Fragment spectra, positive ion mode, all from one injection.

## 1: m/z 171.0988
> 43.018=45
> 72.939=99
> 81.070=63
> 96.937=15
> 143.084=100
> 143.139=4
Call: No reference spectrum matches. No formula scored well.

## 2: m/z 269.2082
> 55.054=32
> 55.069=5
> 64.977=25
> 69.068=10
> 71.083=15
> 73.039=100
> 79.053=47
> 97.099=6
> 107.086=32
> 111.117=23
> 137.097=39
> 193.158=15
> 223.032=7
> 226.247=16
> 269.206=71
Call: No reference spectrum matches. No formula scored well. Fragments with one fitting formula: 55.054 C4H7+.

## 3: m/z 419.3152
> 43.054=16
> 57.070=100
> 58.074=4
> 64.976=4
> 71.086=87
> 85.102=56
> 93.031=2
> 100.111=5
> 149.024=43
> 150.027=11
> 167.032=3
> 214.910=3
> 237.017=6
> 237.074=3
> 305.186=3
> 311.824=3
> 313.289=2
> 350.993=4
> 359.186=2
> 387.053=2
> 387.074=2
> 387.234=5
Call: Best ion formula, uncertain: C26H43O4+. The call may need more than this one scan. (p = 0.77).
Assigned peaks: 43.054 = C3H7+; 57.070 = C4H9+; 71.086 = C5H11+; 85.102 = C6H13+

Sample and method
Species: Homo sapiens
MS platform: 6545 Q-TOF LC/MS
Title: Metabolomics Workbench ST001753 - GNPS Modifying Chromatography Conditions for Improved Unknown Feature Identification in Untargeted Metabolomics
Tags: GNPS
Accession: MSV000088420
